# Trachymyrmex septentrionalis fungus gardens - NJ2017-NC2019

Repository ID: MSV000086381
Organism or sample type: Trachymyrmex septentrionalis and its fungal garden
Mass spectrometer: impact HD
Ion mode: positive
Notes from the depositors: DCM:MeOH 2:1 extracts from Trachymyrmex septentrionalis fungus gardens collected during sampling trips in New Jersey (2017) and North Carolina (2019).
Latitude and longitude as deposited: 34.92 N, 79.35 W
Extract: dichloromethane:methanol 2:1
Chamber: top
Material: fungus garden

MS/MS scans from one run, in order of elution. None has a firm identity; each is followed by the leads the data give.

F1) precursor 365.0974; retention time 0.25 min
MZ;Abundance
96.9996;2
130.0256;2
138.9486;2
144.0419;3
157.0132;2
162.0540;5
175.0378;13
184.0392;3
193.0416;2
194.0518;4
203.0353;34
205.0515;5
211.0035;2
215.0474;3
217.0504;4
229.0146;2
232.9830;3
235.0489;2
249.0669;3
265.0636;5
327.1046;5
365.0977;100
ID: Low-mass fragments fit 157.0132 C6H5O5+.

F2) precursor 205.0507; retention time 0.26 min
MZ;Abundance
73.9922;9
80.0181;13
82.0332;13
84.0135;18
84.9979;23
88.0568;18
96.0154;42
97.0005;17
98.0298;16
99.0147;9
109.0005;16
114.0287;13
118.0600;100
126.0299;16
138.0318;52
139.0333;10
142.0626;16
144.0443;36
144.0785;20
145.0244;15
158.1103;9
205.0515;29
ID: Unassigned.

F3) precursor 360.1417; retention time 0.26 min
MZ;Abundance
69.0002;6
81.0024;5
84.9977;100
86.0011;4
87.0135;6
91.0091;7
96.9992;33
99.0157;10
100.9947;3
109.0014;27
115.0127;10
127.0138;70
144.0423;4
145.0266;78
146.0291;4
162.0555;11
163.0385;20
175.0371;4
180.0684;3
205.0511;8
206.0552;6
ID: Candidate ion formulas, none certain: C15H26N3O3S2+ (61% of fragment height).

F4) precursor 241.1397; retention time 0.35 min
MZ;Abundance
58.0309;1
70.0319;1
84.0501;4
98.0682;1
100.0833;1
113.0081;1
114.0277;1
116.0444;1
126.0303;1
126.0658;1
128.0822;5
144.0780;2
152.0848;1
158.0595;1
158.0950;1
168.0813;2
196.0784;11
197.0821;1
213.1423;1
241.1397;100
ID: Low-mass fragments fit 128.0822 C5H10N3O+, 126.0658 C5H8N3O+.

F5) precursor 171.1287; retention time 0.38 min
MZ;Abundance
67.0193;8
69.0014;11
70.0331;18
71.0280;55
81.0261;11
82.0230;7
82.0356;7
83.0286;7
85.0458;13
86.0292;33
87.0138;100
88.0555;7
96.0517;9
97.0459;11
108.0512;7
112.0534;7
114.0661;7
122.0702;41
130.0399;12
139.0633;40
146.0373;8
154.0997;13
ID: Unassigned.

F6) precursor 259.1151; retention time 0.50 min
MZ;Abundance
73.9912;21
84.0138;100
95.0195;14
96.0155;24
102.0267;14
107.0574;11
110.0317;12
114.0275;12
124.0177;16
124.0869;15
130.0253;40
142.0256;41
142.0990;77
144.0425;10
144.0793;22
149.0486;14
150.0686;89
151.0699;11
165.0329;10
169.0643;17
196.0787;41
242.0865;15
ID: Low-mass fragments fit 124.0869 C6H10N3+.

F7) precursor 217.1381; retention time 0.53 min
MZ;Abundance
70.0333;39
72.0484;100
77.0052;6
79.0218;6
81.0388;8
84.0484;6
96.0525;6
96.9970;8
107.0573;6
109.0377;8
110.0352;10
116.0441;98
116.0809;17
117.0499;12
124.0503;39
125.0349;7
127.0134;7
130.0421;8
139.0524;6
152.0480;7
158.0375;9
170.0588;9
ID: No confident match or formula.

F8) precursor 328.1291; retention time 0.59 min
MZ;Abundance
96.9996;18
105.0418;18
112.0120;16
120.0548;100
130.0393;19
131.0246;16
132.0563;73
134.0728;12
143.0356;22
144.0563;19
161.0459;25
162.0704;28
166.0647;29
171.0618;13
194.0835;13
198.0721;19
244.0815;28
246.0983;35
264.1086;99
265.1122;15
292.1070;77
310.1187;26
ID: Precursor loses H2O to 310.1187, 2 H2O to 292.1070.

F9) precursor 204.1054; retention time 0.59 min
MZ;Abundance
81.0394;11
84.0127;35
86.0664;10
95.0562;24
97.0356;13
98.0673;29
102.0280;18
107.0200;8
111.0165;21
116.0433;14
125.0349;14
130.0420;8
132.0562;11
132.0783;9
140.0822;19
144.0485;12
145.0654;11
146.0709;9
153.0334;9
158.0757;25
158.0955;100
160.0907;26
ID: No annotation.

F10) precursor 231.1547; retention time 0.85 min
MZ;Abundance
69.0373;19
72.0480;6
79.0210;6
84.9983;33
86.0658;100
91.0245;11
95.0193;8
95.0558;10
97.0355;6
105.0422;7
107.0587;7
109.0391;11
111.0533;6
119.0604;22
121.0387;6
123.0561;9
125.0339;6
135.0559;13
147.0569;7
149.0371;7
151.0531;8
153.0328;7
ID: No annotation.

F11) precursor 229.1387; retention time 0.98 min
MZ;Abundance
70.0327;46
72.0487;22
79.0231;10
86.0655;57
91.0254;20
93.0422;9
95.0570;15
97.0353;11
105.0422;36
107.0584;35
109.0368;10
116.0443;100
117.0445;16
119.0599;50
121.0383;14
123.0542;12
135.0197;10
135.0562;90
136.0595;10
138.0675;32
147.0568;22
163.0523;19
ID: No confident match or formula.

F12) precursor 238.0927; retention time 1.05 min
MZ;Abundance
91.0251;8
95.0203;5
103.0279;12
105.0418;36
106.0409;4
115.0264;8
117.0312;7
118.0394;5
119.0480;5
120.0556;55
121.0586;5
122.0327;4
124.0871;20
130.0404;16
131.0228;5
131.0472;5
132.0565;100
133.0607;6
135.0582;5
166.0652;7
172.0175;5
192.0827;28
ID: Low-mass fragments fit 130.0404 C7H4N3+, 124.0871 C6H10N3+, 120.0556 C6H6N3+.

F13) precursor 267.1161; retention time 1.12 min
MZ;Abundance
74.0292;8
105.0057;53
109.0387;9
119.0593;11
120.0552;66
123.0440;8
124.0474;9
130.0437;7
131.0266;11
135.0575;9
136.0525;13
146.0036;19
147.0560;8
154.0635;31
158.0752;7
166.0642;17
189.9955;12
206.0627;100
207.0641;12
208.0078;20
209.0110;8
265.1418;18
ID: Low-mass fragments fit 123.0440 C7H7O2+.

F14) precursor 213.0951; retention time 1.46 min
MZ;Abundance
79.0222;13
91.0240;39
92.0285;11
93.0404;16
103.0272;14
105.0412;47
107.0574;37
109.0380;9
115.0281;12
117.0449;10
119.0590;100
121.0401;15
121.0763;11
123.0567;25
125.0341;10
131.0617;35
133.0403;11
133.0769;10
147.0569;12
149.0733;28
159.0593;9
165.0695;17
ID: Not annotated.

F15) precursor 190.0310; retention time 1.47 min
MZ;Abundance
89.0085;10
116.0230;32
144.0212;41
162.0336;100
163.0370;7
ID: Reads as calcium adduct ion (CaC6H13NOCl+).
